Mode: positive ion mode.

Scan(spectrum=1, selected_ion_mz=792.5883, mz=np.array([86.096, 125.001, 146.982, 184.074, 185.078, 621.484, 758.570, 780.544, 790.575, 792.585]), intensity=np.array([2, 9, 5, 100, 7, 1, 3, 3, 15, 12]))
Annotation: Ion C46H83NO7P+, likely [M+H]+ of C46H82NO7P; structure open. Likely class: Glycerophospholipids. tR 621 s.
Assigned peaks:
  m/z 792.585 C46H83NO7P+ precursor
  m/z 184.074 C5H15NO4P+
  m/z 125.001 C2H6O4P+

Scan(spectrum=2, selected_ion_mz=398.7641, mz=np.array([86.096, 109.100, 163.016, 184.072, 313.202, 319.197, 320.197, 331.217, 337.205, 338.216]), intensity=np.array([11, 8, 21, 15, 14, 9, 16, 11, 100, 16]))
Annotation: By mass alone: 109.100 C8H13+, 86.096 C5H12N+. tR 631 s.

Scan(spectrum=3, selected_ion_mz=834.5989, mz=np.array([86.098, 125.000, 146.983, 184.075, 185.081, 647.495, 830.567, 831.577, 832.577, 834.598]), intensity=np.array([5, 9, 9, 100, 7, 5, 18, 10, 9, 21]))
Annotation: Probably PC 40:6, C48H84NO8P, as [M+H]+. tR 636 s.
Assigned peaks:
  m/z 834.598 C48H85NO8P+ precursor
  m/z 184.075 C12H10NO+
  m/z 146.983 C4H4O4P+
  m/z 125.000 C2H6O4P+

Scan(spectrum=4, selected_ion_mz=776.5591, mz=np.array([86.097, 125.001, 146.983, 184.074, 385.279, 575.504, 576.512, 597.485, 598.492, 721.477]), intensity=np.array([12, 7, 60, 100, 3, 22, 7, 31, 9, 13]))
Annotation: Tentative composition C45H79NO7P+. tR 657 s.
Assigned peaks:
  m/z 575.504 C37H67O4+
  m/z 184.074 C5H15NO4P+
  m/z 125.001 C2H6O4P+
  m/z 86.097 C5H12N+

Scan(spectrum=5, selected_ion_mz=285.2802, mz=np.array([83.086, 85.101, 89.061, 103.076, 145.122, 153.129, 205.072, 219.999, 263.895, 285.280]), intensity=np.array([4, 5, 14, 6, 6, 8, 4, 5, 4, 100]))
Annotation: Ion formula C18H37O2+; adduct and structure open. A better scan would help confirm this. tR 664 s.

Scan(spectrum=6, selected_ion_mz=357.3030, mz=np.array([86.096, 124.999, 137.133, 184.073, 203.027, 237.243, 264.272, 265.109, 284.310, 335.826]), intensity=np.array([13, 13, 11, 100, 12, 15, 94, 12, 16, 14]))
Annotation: By mass alone: 137.133 C10H17+, 86.096 C5H12N+. tR 679 s.

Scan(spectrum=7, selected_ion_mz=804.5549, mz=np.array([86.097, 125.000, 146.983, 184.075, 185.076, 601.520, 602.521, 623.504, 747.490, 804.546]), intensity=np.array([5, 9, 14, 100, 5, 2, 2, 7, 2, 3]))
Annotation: Ion formula C46H79NO8P+; adduct and structure open. A better scan would help confirm this. tR 680 s.

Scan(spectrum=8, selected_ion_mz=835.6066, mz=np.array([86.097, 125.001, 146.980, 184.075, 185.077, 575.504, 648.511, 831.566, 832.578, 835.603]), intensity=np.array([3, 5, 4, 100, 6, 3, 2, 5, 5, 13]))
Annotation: Tentative composition C48H85NO8P+. The selected precursor is its M+1 isotope peak. tR 690 s.

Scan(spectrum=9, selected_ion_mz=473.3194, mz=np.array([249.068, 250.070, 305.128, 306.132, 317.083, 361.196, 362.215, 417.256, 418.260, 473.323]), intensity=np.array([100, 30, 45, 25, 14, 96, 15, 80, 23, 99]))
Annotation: Mass differences fit C4H8 to 417.256. tR 692 s.

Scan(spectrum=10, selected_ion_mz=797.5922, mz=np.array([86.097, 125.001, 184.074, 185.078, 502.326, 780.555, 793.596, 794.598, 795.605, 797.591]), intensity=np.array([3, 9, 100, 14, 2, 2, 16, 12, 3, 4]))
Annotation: Tentative composition C45H83NO8P+. tR 703 s.

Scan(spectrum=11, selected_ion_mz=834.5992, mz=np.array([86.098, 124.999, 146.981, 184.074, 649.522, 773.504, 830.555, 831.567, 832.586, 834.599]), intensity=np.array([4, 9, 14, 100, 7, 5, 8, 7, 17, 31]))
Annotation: Ion formula C48H85NO8P+; adduct and structure open. tR 718 s.

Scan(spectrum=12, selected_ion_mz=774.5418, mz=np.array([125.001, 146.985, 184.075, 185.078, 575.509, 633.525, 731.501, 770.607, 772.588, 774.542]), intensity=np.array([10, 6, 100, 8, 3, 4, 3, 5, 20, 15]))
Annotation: Tentative composition C45H77NO7P+. tR 724 s.
Assigned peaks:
  m/z 774.542 C45H77NO7P+ precursor
  m/z 184.075 C12H10NO+
  m/z 146.985 C4H4O4P+

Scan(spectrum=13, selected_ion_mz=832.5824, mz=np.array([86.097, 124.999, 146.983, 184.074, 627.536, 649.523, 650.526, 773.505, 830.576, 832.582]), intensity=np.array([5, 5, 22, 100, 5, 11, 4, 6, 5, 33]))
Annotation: Tentative composition C46H84NNaO8P+. Likely class: Glycerophospholipids. tR 726 s.
Assigned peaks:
  m/z 832.582 C46H84NNaO8P+ precursor
  m/z 773.505 C43H75NaO8P+
  m/z 627.536 C41H71O4+
  m/z 146.983 C4H4O4P+
  m/z 86.097 C5H12N+

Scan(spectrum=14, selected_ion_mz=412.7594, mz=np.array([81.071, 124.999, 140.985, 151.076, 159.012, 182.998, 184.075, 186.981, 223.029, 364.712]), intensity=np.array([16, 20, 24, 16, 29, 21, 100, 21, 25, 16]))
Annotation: By mass alone: 151.076 C9H11O2+. tR 738 s.

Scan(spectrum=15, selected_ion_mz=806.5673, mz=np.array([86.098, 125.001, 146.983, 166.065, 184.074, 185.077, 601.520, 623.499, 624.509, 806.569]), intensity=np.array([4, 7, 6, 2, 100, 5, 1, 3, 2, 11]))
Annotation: Ion formula C46H81NO8P+; adduct and structure open. A better scan would help confirm this. tR 741 s.

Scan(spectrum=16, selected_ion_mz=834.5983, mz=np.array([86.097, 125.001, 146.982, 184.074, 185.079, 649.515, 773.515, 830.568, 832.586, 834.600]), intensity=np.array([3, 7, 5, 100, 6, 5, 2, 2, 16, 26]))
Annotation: Ion formula C48H85NO8P+; adduct and structure open. A better scan would help confirm this. tR 742 s.

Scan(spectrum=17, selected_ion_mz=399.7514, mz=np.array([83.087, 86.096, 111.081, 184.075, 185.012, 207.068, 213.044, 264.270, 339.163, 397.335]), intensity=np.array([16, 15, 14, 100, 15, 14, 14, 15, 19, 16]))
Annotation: By mass alone: 111.081 C7H11O+, 86.096 C5H12N+. tR 747 s.

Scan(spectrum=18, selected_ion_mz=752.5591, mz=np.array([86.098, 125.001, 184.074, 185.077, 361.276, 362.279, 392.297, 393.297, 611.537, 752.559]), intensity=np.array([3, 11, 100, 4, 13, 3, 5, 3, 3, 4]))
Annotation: Tentative composition C43H79NO7P+. The call may need more than this one scan. tR 749 s.

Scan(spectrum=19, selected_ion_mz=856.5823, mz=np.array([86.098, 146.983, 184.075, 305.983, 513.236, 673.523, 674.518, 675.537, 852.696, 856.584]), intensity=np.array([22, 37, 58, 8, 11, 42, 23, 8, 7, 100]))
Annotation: Tentative composition C48H84NNaO8P+. tR 754 s.

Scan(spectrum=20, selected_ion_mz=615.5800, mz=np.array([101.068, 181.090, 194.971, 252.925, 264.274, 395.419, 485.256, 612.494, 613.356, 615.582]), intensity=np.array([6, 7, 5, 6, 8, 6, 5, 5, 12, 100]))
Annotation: Tentative composition C38H76N2NaO2+. This ion alone may not settle the call. tR 761 s.

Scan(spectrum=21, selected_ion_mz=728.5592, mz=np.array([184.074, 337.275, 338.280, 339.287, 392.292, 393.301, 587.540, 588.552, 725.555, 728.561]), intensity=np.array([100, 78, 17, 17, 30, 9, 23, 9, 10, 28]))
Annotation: Ion formula C41H79NO7P+; adduct and structure open. A better scan would help confirm this. tR 763 s.

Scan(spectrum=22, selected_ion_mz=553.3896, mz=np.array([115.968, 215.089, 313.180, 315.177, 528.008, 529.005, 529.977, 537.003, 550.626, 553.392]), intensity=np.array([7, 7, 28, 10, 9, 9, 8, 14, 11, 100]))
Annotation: Ion formula C30H58NaO5S+; adduct and structure open. This ion alone may not settle the call. tR 763 s.

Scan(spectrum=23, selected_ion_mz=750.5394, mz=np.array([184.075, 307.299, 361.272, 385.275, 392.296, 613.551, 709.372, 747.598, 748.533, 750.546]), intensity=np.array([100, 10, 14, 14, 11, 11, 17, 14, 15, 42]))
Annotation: Tentative composition C43H77NO7P+. A better scan would help confirm this. tR 776 s.
Assigned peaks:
  m/z 750.546 C43H77NO7P+ precursor
  m/z 392.296 C27H38NO+
  m/z 385.275 C25H37O3+
  m/z 361.272 C23H37O3+
  m/z 307.299 C21H39O+
  m/z 184.075 C12H10NO+

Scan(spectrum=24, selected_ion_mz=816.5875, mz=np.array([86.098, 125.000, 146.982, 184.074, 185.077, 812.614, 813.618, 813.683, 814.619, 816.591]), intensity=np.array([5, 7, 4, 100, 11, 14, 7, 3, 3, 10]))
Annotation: Tentative composition C48H83NO7P+. This ion alone may not settle the call. tR 777 s.
Assigned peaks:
  m/z 816.591 C48H83NO7P+ precursor
  m/z 184.074 C5H15NO4P+
  m/z 125.000 C2H6O4P+

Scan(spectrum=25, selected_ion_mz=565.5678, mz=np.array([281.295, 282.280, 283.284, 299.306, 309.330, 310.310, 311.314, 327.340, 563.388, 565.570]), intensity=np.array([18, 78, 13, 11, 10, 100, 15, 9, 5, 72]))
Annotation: [M+H]+ of C36H72N2O2; probably N-[2-(hexadecanoylamino)ethyl]octadecanamide, CCCCCCCCCCCCCCCCCC(=O)NCCNC(=O)CCCCCCCCCCCCCCC or a near isomer. Likely class: Fatty Acyls. A better scan would help confirm this. tR 778 s.
Chance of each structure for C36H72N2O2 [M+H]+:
  N-[2-(hexadecanoylamino)ethyl]octadecanamide, CCCCCCCCCCCCCCCCCC(=O)NCCNC(=O)CCCCCCCCCCCCCCC 0.74
  something else 0.26
Assigned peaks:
  m/z 565.570 C36H73N2O2+ precursor
  m/z 310.310 C20H40NO+
  m/z 299.306 C18H39N2O+
  m/z 282.280 C18H36NO+
  m/z 281.295 C18H37N2+

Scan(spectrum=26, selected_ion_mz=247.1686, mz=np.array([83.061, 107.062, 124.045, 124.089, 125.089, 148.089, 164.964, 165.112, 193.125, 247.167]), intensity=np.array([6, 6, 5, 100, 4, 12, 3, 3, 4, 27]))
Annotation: Possibly a dimer of the ion at 124.089. By mass alone: 83.061 C4H7N2+. Ranked ion formulas (unconfirmed): C16H23O2+, score 0.33. tR 787 s.

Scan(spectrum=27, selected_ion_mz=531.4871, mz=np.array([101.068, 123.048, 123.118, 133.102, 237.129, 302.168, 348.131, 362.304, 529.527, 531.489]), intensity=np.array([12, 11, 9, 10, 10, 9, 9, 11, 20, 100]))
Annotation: Ion formula C32H64N2NaO2+; adduct and structure open. This ion alone may not settle the call. tR 800 s.

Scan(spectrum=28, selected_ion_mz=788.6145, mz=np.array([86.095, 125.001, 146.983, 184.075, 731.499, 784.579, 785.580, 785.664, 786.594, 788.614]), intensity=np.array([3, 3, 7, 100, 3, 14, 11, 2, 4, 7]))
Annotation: Tentative composition C44H87NO8P+. A better scan would help confirm this. tR 832 s.

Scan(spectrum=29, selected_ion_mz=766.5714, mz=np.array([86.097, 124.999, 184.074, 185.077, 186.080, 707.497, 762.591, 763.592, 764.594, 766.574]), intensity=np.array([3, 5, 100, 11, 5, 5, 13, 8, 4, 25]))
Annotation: Tentative composition C44H81NO7P+. A better scan would help confirm this. tR 832 s.
Assigned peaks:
  m/z 766.574 C44H81NO7P+ precursor
  m/z 707.497 C41H72O7P+
  m/z 184.074 C5H15NO4P+
  m/z 124.999 C2H6O4P+

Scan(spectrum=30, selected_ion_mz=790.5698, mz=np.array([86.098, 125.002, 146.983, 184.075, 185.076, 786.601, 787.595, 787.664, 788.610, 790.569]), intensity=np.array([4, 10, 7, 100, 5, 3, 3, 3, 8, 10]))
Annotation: Tentative composition C46H81NO7P+. A better scan would help confirm this. tR 834 s.
Assigned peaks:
  m/z 790.569 C46H81NO7P+ precursor
  m/z 184.075 C12H10NO+

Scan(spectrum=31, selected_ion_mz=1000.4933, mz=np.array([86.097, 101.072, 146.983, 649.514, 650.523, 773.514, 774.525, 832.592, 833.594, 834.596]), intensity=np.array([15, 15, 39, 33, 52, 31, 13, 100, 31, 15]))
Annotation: By mass alone: 101.072 C4H9N2O+. tR 834 s.

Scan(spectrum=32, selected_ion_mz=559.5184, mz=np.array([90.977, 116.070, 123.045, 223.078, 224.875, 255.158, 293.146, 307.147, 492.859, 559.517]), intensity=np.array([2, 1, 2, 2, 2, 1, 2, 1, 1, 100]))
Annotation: Tentative composition C34H68N2NaO2+. This ion alone may not settle the call. tR 849 s.

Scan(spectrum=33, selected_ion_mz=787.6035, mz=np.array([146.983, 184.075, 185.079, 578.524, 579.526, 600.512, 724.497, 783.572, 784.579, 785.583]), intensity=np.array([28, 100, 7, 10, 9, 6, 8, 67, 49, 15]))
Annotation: Ion formula C44H85NO8P+; adduct and structure open. The selected precursor is its M+1 isotope peak. tR 851 s.

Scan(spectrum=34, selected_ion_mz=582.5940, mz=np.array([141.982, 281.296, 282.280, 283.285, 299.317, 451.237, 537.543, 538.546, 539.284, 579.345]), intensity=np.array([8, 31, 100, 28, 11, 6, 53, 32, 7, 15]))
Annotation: Tentatively N-[2-(hexadecanoylamino)ethyl]octadecanamide, CCCCCCCCCCCCCCCCCC(=O)NCCNC(=O)CCCCCCCCCCCCCCC or a related isomer (C36H72N2O2, [M+NH4]+). A better scan would help confirm this. tR 852 s.
Chance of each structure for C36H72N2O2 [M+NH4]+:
  N-[2-(hexadecanoylamino)ethyl]octadecanamide, CCCCCCCCCCCCCCCCCC(=O)NCCNC(=O)CCCCCCCCCCCCCCC 0.69
  something else 0.31
Assigned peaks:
  m/z 282.280 C18H36NO+
  m/z 281.296 C18H37N2+

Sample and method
Instrument: maXis 4G
Study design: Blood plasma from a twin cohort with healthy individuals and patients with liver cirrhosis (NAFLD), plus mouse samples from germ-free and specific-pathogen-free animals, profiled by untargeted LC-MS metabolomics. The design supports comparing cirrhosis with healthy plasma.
Run type: blank
Dataset: Nobel twin study blood plasma
Tags: blood, serum, twins, NAFLD, Cirrhosis
